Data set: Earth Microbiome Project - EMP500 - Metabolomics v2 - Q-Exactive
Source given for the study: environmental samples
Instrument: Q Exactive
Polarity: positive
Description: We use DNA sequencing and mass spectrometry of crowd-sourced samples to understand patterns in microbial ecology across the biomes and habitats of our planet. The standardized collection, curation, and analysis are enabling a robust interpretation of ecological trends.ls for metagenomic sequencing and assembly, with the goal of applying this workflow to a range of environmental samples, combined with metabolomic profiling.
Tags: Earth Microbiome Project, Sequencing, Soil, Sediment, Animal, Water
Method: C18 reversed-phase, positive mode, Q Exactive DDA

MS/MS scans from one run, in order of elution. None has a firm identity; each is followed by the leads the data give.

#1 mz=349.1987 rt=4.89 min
93.0699   6 C7H9+, 107.0854   9 C8H11+, 113.0597   61 C6H9O2+, 114.0631   36, 119.0854   6 C9H11+, 145.1010   8 C11H13+, 149.0957   8 C10H13O+, 159.1168   6 C12H15+, 331.1887   6 C18H28NaO4+ loss of H2O, 349.1983   100 precursor
Assignment: Ion formula probably C18H30NaO5+. This spectrum alone may not be enough to confirm it. (p = 0.60)

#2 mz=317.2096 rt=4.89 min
93.0700   10 C7H9+, 95.0491   8 C6H7O+, 95.0855   9 C7H11+, 107.0853   13 C8H11+, 109.1012   14 C8H13+, 111.0441   8 C6H7O2+, 121.1009   8, 151.0756   9 C9H11O2+, 272.0440   15, 317.2092   100 precursor
Assignment: Ion formula probably C18H30NaO3+. This ion alone may not settle the call. (p = 0.82)

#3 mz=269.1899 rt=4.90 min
69.0702   14 C5H9+, 81.0700   23 C6H9+, 93.0699   17 C7H9+, 95.0855   22 C7H11+, 107.0854   14 C8H11+, 109.1011   16 C8H13+, 121.1011   14, 135.1168   13 C10H15+, 251.2006   29, 269.1895   100 precursor
Assignment: Composition C19H25O+; not identified further. (p = 1.00)

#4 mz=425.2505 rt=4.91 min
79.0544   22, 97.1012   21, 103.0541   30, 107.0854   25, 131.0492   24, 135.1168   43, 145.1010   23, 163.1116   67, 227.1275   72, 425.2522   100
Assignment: Formula candidates: C21H38NaO7+ (score 0.11, explains 96%). Small ions: 163.1116 C11H15O+, 145.1010 C11H13+, 135.1168 C10H15+, 107.0854 C8H11+, 103.0541 C8H7+, 97.1012 C7H13+, 79.0544 C6H7+.

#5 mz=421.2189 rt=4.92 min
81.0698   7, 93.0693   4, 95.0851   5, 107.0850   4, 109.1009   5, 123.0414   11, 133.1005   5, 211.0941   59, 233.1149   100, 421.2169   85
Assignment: Formula candidates: C21H34NaO7+ (score 0.16, explains 83%). Small ions: 81.0698 C6H9+.

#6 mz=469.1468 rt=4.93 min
81.0700   10 C6H9+, 95.0855   6 C7H11+, 109.1012   10 C8H13+, 269.1901   4 C19H25O+, 379.2996   5, 397.3099   13, 398.3130   8, 415.3203   6, 416.3227   5, 469.1466   100 precursor
Assignment: Ion C23H26NaO9+, likely [M+Na]+ of C23H26O9; structure open. This ion alone may not settle the call. (p = 0.74)

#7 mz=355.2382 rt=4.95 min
86.0601   22 C4H8NO+, 98.0600   53 C5H8NO+, 98.0964   21 C6H12N+, 112.0756   31 C6H10NO+, 124.0757   68 C7H10NO+, 157.1011   22 C12H13+, 159.1168   94 C12H15+, 185.1324   100 C14H17+, 270.1853   31 C18H24NO+ loss of C4H7NO, 355.2357   30 precursor
Assignment: Ion formula probably C22H31N2O2+. A better scan would help confirm this. (p = 0.77)

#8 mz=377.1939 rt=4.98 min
95.0856   6 C7H11+, 107.0855   5 C8H11+, 125.0960   5 C8H13O+, 127.1113   6 C8H15O+, 145.1012   6 C11H13+, 189.0888   14 C10H14NaO2+, 211.0940   25 C9H16NaO4+, 332.1834   6, 360.1778   6, 377.1931   100 precursor
Assignment: Ion formula probably C19H30NaO6+. This ion alone may not settle the call. (p = 0.77)

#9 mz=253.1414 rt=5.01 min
69.0701   7 C5H9+, 71.0860   7 C5H11+, 81.0700   9 C6H9+, 93.0699   8 C7H9+, 95.0853   13 C7H11+, 107.0856   9 C8H11+, 109.1013   9 C8H13+, 133.1011   9 C10H13+, 235.1686   7, 253.1404   100 precursor
Assignment: Ion formula probably C12H22NaO4+. (p = 0.78)

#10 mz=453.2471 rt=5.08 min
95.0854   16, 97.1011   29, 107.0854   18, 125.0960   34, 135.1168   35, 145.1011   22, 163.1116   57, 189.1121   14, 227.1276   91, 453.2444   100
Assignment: The ion at 227.1276 would be the monomer if this is a proton-bound dimer. Formula candidates: C24H37O8+ (score 0.32, explains 97%). Small ions: 163.1116 C11H15O+, 145.1011 C11H13+, 135.1168 C10H15+, 125.0960 C8H13O+, 107.0854 C8H11+, 97.1011 C7H13+, 95.0854 C7H11+.

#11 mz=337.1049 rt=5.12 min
81.0699   8 C6H9+, 93.0698   5 C7H9+, 95.0856   7 C7H11+, 99.0804   5 C6H11O+, 107.0854   8 C8H11+, 109.1012   7 C8H13+, 119.0855   5 C9H11+, 121.1008   7, 319.2236   10, 337.1045   100 precursor
Assignment: Ion C18H18NaO5+, likely [M+Na]+ of C18H18O5; structure open. A better scan would help confirm this. (p = 0.72)

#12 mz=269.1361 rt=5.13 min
69.0702   10 C5H9+, 81.0699   20 C6H9+, 85.1012   18 C6H13+, 93.0697   15 C7H9+, 95.0855   15 C7H11+, 107.0854   10 C8H11+, 113.0960   18 C7H13O+, 121.1012   21, 251.2018   9, 269.1345   100 precursor
Assignment: Ion formula probably C12H22NaO5+. This spectrum alone may not be enough to confirm it. (p = 0.67)

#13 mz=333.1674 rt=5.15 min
81.0699   8 C6H9+, 93.0698   15 C7H9+, 107.0855   13 C8H11+, 119.0859   8 C9H11+, 125.0961   9 C8H13O+, 135.0803   8 C9H11O+, 163.1113   8 C11H15O+, 259.1451   9, 315.1943   8, 333.1665   100 precursor
Assignment: Ion formula probably C17H26NaO5+. (p = 0.63)

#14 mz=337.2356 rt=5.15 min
81.0700   6 C6H9+, 93.0697   4 C7H9+, 95.0853   4 C7H11+, 97.0645   3 C6H9O+, 107.0853   4 C8H11+, 109.1010   3 C8H13+, 119.0855   3 C9H11+, 121.1011   4, 319.2238   10 C18H32NaO3+ loss of H2O, 337.2341   100 precursor
Assignment: Ion formula probably C18H34NaO4+. A better scan would help confirm this. (p = 0.68)

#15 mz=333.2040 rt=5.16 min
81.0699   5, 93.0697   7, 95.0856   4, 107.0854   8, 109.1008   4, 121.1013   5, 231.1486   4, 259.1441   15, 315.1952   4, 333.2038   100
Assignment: Small ions: 109.1008 C8H13+, 107.0854 C8H11+, 95.0856 C7H11+, 93.0697 C7H9+, 81.0699 C6H9+.

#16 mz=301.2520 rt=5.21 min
81.0700   51 C6H9+, 95.0855   47 C7H11+, 109.1011   51 C8H13+, 121.1011   52, 130.0651   92, 131.0685   77, 135.1167   57 C10H15+, 175.1480   55 C13H19+, 283.2416   56 C21H31+ loss of H2O, 301.2522   100 precursor
Assignment: Composition C21H33O+; not identified further. (p = 1.00)

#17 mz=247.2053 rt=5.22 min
81.0700   53 C6H9+, 93.0699   52 C7H9+, 95.0855   50 C7H11+, 98.9841   75, 107.0855   64 C8H11+, 121.1011   54, 147.1167   58 C11H15+, 149.1324   52 C11H17+ loss of C6H10O, 229.1949   52 C17H25+ loss of H2O, 247.2054   100 precursor
Assignment: Composition C17H27O+; not identified further. (p = 1.00)

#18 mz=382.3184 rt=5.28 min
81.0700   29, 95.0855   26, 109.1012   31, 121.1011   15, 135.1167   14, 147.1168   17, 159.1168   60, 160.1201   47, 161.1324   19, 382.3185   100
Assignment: Composition C27H41O+; not identified further. The selected precursor is its M+1 isotope peak. (p = 0.98)

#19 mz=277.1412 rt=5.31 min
81.0700   73 C6H9+, 93.0699   86 C7H9+, 95.0855   65 C7H11+, 107.0855   74 C8H11+, 109.1012   63 C8H13+, 121.1011   100, 133.1011   50 C10H13+, 135.1167   70 C10H15+, 151.1117   55 C10H15O+, 277.1417   95 precursor
Assignment: Ion C14H22NaO4+, likely [M+Na]+ of C14H22O4; structure open. (p = 0.87)

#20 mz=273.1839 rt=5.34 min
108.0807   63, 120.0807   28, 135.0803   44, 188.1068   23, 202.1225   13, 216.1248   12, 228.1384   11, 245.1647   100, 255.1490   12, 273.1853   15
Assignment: Small ions: 135.0803 C9H11O+, 108.0807 C7H10N+.

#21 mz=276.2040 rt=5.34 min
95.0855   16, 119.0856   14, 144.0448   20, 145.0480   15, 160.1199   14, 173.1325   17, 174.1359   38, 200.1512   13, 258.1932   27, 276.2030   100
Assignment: Ion formula probably C18H27O2+. The selected precursor is its M+1 isotope peak.

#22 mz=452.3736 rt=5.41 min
81.0700   100 C6H9+, 95.0855   54 C7H11+, 107.0854   34 C8H11+, 109.1012   66 C8H13+, 121.1010   35, 123.1168   56 C9H15+, 159.1164   28 C12H15+, 271.2060   42, 381.3152   86 C27H41O+ loss of H9NO3, 399.3260   92 C27H43O2+ loss of 2 H2O + NH3
Assignment: Ion C27H50NO4+, likely [M+NH4]+ of C27H46O4; structure open. (p = 0.91).
Candidates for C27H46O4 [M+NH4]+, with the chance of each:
3alpha,7alpha,12alpha-trihydroxy-5beta-cholestan-26-al, CC(C=O)CCCC(C)C1CCC2C3C(O)CC4CC(O)CCC4(C)C3CC(O)C12C (12%)
5-Cholestene-3beta,7alpha,12alpha,25-tetrol, CC(CCCC(C)(C)O)C1CCC2C3C(O)C=C4CC(O)CCC4(C)C3CC(O)C12C (4%)
CC(CCC(O)C(C)(C)O)C1CCC2C3C(O)CC4CC(=O)CCC4(C)C3CCC12C (3%)
not listed (81%)

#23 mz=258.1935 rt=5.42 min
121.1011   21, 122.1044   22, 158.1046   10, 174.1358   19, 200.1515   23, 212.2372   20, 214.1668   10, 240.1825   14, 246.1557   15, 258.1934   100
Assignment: Ion formula probably C18H25O+. The selected precursor is its M+1 isotope peak.

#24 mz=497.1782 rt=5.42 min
81.0700   1, 89.0597   1, 95.0853   2 C7H11+, 109.1010   2 C8H13+, 119.0855   1, 142.1588   2, 157.0833   3 C6H14NaO3+, 233.0785   42 C11H14NaO4+, 381.0942   13 C19H18NaO7+, 497.1779   100 precursor
Assignment: Ion formula probably C25H30NaO9+. (p = 0.80)

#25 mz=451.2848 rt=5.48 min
93.0699   30 C7H9+, 107.0855   49 C8H11+, 109.0648   100 C7H9O+, 119.0854   26 C9H11+, 145.1010   33 C11H13+, 157.1012   34 C12H13+, 163.1117   58 C11H15O+, 183.1168   28 C14H15+, 215.1430   34 C15H19O+, 451.2842   36 precursor
Assignment: Ion formula probably C29H39O4+. (p = 0.70)

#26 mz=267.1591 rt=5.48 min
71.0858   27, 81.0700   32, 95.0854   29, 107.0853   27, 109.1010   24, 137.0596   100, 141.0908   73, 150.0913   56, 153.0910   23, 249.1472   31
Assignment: Small ions: 153.0910 C9H13O2+, 141.0908 C8H13O2+, 137.0596 C8H9O2+, 109.1010 C8H13+, 107.0853 C8H11+, 95.0854 C7H11+, 81.0700 C6H9+, 71.0858 C5H11+.

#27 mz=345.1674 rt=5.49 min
93.0698   10 C7H9+, 95.0854   10 C7H11+, 107.0852   15 C8H11+, 109.1011   10 C8H13+, 119.0854   10 C9H11+, 121.1013   12, 133.1010   9 C10H13+, 136.0494   15, 173.1324   11 C13H17+, 345.1668   100 precursor
Assignment: Ion formula probably C18H26NaO5+. (p = 0.82)

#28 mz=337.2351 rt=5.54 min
67.0547   2 C5H7+, 81.0700   3 C6H9+, 93.0698   2 C7H9+, 95.0856   3 C7H11+, 107.0854   2 C8H11+, 109.1011   2 C8H13+, 121.1009   2, 133.1013   2 C10H13+, 319.2261   2, 337.2347   100 precursor
Assignment: Ion formula probably C18H34NaO4+. This ion alone may not settle the call. (p = 0.58)

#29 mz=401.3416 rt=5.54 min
81.0689   34 C6H9+, 95.0843   38, 109.1012   32 C8H13+, 147.1167   24 C11H15+, 159.1168   33 C12H15+, 161.1324   28 C12H17+, 173.1325   19 C13H17+, 255.2105   21 C19H27+, 383.3306   100 C27H43O+ loss of H2O, 401.3412   42 precursor
Assignment: Likely 5beta-cholestane-3alpha,7alpha,12alpha,26-tetrol, CC(CO)CCCC(C)C1CCC2C3C(O)CC4CC(O)CCC4(C)C3CC(O)C12C or a close isomer (C27H48O4, [M+H-2H2O]+). (p = 0.78).
Candidates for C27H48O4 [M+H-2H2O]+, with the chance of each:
5beta-cholestane-3alpha,7alpha,12alpha,26-tetrol, CC(CO)CCCC(C)C1CCC2C3C(O)CC4CC(O)CCC4(C)C3CC(O)C12C (25%)
not listed (75%)

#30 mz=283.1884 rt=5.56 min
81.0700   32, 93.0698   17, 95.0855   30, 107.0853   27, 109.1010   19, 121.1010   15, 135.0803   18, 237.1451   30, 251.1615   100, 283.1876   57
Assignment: Mass differences fit CH4O to 251.1615. Small ions: 135.0803 C9H11O+, 109.1010 C8H13+, 107.0853 C8H11+, 95.0855 C7H11+, 93.0698 C7H9+, 81.0700 C6H9+.

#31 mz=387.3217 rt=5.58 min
70.0654   31 C4H8N+, 95.0855   3, 97.0759   3, 97.1010   3, 115.0866   100 C5H11N2O+, 116.0706   10 C5H10NO2+, 133.0963   3, 351.3003   8 C21H39N2O2+ loss of 2 H2O, 369.3111   8 C21H41N2O3+ loss of H2O, 387.3222   4 precursor
Assignment: [M+H]+ of C21H42N2O4; a weak lead is 3-hydroxyhexadecanoyl ornithine, CCCCCCCCCCCCCC(O)CC(=O)NC(CCCN)C(=O)O or something close to it. (p = 0.55).
Candidates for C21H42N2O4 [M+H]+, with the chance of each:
3-hydroxyhexadecanoyl ornithine, CCCCCCCCCCCCCC(O)CC(=O)NC(CCCN)C(=O)O (55%)
not listed (45%)

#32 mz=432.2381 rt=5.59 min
81.0700   6 C6H9+, 95.0855   7 C7H11+, 107.0854   14 C8H11+, 119.0855   100 C9H11+, 121.0647   51 C8H9O+, 121.1010   6, 135.0804   34 C9H11O+, 262.1803   9 C16H24NO2+, 382.2364   18, 414.2639   11
Assignment: Ion formula probably C24H34NO6+. (p = 0.86)

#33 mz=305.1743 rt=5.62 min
81.0701   54 C6H9+, 85.0649   100 C5H9O+, 93.0699   68 C7H9+, 107.0856   54 C8H11+, 121.1011   57, 135.1166   52 C10H15+, 172.9428   63, 190.9531   75, 287.1645   53 C18H23O3+ loss of H2O, 305.1733   61 precursor
Assignment: Ion formula probably C18H25O4+. A better scan would help confirm this. (p = 0.86)

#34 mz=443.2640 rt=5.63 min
55.0547   21 C4H7+, 83.0856   24 C6H11+, 97.1012   85 C7H13+, 107.0855   36 C8H11+, 125.0960   100 C8H13O+, 135.0803   21 C9H11O+, 189.1120   34 C9H17O4+, 217.1433   25 C11H21O4+, 227.1277   22 C12H19O4+, 399.1699   32
Assignment: Ion formula probably C23H39O8+. (p = 0.78)
